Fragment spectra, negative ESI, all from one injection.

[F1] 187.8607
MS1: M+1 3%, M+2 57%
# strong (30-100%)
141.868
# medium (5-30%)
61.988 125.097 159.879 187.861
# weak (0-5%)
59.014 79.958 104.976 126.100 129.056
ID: Reads as inorganic or metal-containing ion. Confidence 0.80. It comes off at 3.6 min. Energy setting: 30.

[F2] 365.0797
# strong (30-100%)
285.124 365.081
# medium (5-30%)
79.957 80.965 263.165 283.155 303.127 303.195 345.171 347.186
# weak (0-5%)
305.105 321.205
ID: Mass differences fit SO3 to 285.124. Candidate ion formulas, none certain: C16H17N2O6S- (43% of fragment height). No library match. The spectrum may be mixed. It comes off at 3.6 min. Energy setting: 30.

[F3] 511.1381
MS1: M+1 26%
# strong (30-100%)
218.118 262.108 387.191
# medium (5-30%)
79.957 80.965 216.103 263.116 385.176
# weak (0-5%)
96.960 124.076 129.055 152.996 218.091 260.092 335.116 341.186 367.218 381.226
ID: Candidate ion formulas, none certain: C22H27N2O10S- (82% of fragment height). If right, neutral C22H28N2O10S, [M-H]-. Under C22H27N2O10S-: fragments: 387.191 C21H27N2O5-, 385.176 C21H25N2O5-, 341.186 C20H25N2O3-, 262.108 C14H16NO4-, 218.118 C13H16NO2-, 216.103 C13H14NO2-, 96.960 HO4S-, 80.965 HO3S-. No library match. It comes off at 3.6 min. Energy setting: 30.

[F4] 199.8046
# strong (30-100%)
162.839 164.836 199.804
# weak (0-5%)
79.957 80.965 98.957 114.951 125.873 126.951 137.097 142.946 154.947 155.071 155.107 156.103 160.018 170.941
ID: Reads as inorganic or metal-containing ion. Confidence 0.80. It comes off at 3.6 min. Energy setting: 30.

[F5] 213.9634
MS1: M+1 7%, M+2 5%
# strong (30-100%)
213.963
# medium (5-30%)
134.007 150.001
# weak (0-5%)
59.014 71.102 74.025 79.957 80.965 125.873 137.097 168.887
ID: [M-H]- of C7H5NO3S2; a weak lead is 2-Benzothiazolesulfonic acid, O=S(=O)(O)c1nc2ccccc2s1 or something close to it. Confidence 0.57. It comes off at 3.6 min. Energy setting: 30.
Candidates for C7H5NO3S2 [M-H]-, with the chance of each: 2-Benzothiazolesulfonic acid, O=S(=O)(O)c1nc2ccccc2s1, p=0.42 | not listed, p=0.58
Peak formulas, by exact mass: 134.007 C7H4NS- (loss of SO3) | 150.001 C7H4NOS- (loss of O2S) | 213.963 C7H4NO3S2- precursor

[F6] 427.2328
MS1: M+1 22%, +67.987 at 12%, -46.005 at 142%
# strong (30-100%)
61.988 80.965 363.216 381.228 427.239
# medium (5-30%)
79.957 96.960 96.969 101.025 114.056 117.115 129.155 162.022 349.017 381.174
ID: Mass differences fit CH2O2 to 381.228, CH2O2 + H2O to 363.216. No formula scored well. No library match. It comes off at 3.6 min. Energy setting: 30.

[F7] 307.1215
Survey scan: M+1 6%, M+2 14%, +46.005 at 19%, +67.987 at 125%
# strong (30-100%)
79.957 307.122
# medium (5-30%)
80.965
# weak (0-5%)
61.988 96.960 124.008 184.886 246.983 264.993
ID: Likely formula C13H24O6S ([M-H]-, ion C13H23O6S-). A better scan would help confirm this. Confidence 0.71. It comes off at 3.6 min. Energy setting: 30.
Peak formulas, by exact mass: 80.965 HO3S- | 96.960 HO4S- | 307.122 C13H23O6S- precursor

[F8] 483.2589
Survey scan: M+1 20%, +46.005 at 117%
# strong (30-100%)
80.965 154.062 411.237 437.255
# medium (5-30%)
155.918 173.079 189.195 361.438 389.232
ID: The ion is C25H39O9-. A better scan would help confirm this. It comes off at 3.6 min. Energy setting: 30.

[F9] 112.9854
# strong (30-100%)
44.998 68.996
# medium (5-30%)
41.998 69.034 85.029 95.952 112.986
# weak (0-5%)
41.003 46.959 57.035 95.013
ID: Likely formula C2HF3O2 ([M-H]-, ion C2F3O2-). It comes off at 3.6 min. Energy setting: 30.

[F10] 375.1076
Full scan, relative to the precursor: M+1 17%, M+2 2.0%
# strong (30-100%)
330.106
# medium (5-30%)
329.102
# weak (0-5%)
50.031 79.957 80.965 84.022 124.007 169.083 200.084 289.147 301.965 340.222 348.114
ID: Tentative composition C19H19O8-. Some main peaks are unassigned, so the spectrum may be mixed. It comes off at 3.6 min. Energy setting: 30.

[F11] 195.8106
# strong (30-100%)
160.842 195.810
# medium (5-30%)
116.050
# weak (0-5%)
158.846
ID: Reads as inorganic or metal-containing ion. A better scan would help confirm this. Confidence 0.70. It comes off at 3.6 min. Energy setting: 30.

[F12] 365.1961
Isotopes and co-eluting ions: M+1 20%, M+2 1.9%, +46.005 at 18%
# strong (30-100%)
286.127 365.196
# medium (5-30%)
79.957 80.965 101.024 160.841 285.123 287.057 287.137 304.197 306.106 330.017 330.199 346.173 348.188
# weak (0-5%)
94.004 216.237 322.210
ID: Tentative composition C20H29O6-. Another ion of the same compound would help confirm this. Some main peaks are unassigned, so the spectrum may be mixed. It comes off at 3.6 min. Energy setting: 30.

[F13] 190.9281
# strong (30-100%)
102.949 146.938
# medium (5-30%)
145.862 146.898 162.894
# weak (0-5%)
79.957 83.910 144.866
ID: Reads as inorganic or metal-containing ion. Confidence 0.80. It comes off at 3.6 min. Energy setting: 30.

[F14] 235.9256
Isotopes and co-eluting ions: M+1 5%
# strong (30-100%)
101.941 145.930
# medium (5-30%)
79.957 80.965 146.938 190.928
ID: Reads as inorganic or metal-containing ion. A better scan would help confirm this. Confidence 0.78. It comes off at 3.6 min. Energy setting: 30.

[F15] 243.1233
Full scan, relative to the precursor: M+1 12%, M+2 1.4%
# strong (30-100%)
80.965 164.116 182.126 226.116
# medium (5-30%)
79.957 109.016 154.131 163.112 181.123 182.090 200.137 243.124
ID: Tentative composition C12H19O5-. Some main peaks are unassigned, so the spectrum may be mixed. It comes off at 3.6 min. Energy setting: 30.

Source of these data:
Source: Mus musculus
Instrument: Thermo Orbitrap Exploris 120
Run details: dose: 12 mg/kg; time: 8 weeks; material: ileal contents; treatment: sodium fluoride (gavage); strain: C57BL/6J; extract: 80% methanol-water
Data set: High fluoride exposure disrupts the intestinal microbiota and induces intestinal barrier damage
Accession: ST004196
